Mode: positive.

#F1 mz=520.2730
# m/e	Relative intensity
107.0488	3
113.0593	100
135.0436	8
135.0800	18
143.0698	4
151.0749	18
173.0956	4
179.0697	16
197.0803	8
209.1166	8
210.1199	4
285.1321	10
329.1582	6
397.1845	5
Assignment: Fragments with one fitting formula: 135.0800 C9H11O+, 113.0593 C6H9O2+. Formula: undetermined. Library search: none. RT 230 s.

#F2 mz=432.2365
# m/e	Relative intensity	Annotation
107.0488	5	C7H7O+
113.0593	8	C6H9O2+
135.0799	85	C9H11O+
171.0799	15	C12H11O+
209.1165	100	C12H17O3+
229.1216	36	C15H17O2+
247.1320	9	C15H19O3+
Assignment: Ion C24H34NO6+, likely [M+NH4]+ of C24H30O6; structure open. RT 230 s.
Ranked candidates for C24H30O6 [M+NH4]+: C#CCOCC(O)COc1ccc(C(C)(C)c2ccc(OCC(O)CO)cc2)cc1 0.30; other 0.70

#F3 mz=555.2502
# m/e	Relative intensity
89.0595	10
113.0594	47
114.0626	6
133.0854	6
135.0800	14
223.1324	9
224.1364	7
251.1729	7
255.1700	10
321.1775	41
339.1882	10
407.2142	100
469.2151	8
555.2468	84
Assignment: Fragments with one fitting formula: 135.0800 C9H11O+, 133.0854 C6H13O3+, 113.0594 C6H9O2+, 89.0595 C4H9O2+. Tentative formulas, best first: C21H39N4O13+ (score 0.10, explains 96%). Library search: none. RT 233 s.

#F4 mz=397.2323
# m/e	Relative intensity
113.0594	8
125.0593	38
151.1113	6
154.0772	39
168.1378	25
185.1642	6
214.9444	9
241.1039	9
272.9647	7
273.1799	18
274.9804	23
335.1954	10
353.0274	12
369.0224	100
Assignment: Fragments with one fitting formula: 168.1378 C10H18NO+, 151.1113 C10H15O+, 125.0593 C7H9O2+, 113.0594 C6H9O2+. Formula: undetermined. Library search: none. RT 233 s.

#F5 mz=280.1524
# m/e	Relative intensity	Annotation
121.0281	50	C7H5O2+
144.0733	4
145.0748	6
146.0776	4
162.0546	100	C9H8NO2+
165.0543	6	C9H9O3+
180.0652	4	C9H10NO3+
206.0804	7	C11H12NO3+
280.1534	65	C15H22NO4+ (precursor)
Assignment: Tentative composition C15H22NO4+. RT 246 s.

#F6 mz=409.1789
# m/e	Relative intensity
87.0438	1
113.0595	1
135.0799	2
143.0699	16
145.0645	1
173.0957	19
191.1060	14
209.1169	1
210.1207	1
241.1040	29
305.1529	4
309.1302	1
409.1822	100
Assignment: Fragments with one fitting formula: 143.0699 C7H11O3+, 135.0799 C9H11O+. Formula: undetermined. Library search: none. RT 246 s.

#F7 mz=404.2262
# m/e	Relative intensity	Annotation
83.0854	3
85.0647	67	C5H9O+
89.0595	3
113.0593	100	C6H9O2+
114.0626	7
123.0801	3
129.0543	4
135.0800	13	C9H11O+
143.0699	8	C7H11O3+
151.0749	8	C9H11O2+
157.0492	13	C7H9O4+
169.1217	4
209.1165	6	C12H17O3+
213.1116	6	C11H17O4+
Assignment: Ion C19H34NO8+, likely [M+NH4]+ of C19H30O8; structure open. A better scan would help confirm this. RT 248 s.

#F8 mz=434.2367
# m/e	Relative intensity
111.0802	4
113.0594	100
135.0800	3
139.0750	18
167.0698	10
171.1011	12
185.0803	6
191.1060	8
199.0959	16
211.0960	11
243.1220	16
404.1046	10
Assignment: Tentative formulas, best first: C20H36NO9+ (score 0.68, explains 89%). The first would be C20H32O9 as [M+NH4]+. Assuming C20H36NO9+: fragment formulas: 243.1220 C12H19O5+, 211.0960 C11H15O4+, 199.0959 C10H15O4+, 191.1060 C12H15O2+, 185.0803 C9H13O4+, 171.1011 C9H15O3+, 167.0698 C9H11O3+, 139.0750 C8H11O2+, 113.0594 C6H9O2+, 111.0802 C7H11O+. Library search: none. RT 250 s.

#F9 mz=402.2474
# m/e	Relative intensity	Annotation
87.0439	3
113.0594	100	C6H9O2+
123.1164	13	C9H15+
131.0699	11	C6H11O3+
169.1219	4	C10H17O2+
217.1060	10	C10H17O5+
279.1581	15
Assignment: Ion C20H36NO7+, likely [M+NH4]+ of C20H32O7; structure open. RT 251 s.

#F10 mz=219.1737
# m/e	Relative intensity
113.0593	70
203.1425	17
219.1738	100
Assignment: Ion formula C15H23O+; adduct and structure open. RT 252 s.

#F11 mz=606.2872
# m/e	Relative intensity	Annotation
99.0437	7	C5H7O2+
113.0593	4	C6H9O2+
135.0800	9	C9H11O+
143.0698	100	C7H11O3+
173.0955	21	C12H13O+
191.1059	3
201.0750	12	C9H13O5+
209.1165	4	C12H17O3+
259.1318	4	C16H19O3+
277.1423	25	C16H21O4+
335.1476	19	C18H23O6+
Assignment: Tentative composition C31H44NO11+. RT 253 s.

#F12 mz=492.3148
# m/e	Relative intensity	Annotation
87.0440	6	C4H7O2+
97.0646	7	C6H9O+
113.0594	32	C6H9O2+
115.0751	96	C6H11O2+
135.0799	7	C9H11O+
143.0699	100	C7H11O3+
173.0956	6	C12H13O+
189.0905	79	C12H13O2+
227.1272	8	C12H19O4+
229.1430	13	C12H21O4+
247.1535	5	C12H23O5+
255.1227	4	C13H19O5+
277.1424	10
321.1472	7
Assignment: Tentative composition C24H46NO9+. RT 254 s.

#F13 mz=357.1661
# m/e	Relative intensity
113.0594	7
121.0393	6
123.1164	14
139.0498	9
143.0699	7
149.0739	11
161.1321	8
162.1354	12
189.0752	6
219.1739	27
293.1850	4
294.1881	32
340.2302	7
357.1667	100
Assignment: Tentative composition C19H26NaO5+. This ion alone may not settle the call. RT 254 s.

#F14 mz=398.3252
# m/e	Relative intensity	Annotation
81.0698	8	C6H9+
84.0807	6	C5H10N+
113.0595	6	C6H9O2+
123.1165	18	C9H15+
140.1430	26	C9H18N+
154.0772	5	C12H10+•
155.0808	7
203.1274	5	C10H19O4+
274.9818	2
275.9843	4
354.0304	3
370.0259	28
371.0233	3
398.3259	100	C23H44NO4+ (precursor)
Assignment: Ion formula C23H44NO4+; adduct and structure open. A better scan would help confirm this. RT 260 s.

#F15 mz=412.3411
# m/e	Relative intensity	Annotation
81.0698	7	C6H9+
87.0439	2	C4H7O2+
98.0962	4	C6H12N+
113.0594	3	C6H9O2+
123.1165	15	C9H15+
143.0699	49	C7H11O3+
154.1586	3	C10H20N+
177.1270	7	C12H17O+
203.1271	4	C10H19O4+
205.1218	4	C13H17O2+
207.1374	3	C13H19O2+
211.0960	7	C11H15O4+
377.1949	5
412.3417	100	C24H46NO4+ (precursor)
Assignment: Tentative composition C24H46NO4+. RT 261 s.

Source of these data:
Source: Homo sapiens
Instrument: Q Exactive
Preparation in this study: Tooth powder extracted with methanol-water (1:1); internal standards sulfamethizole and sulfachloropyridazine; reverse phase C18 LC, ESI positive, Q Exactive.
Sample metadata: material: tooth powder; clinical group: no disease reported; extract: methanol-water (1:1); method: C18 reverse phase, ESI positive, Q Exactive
Study: phase2 1000 teeth
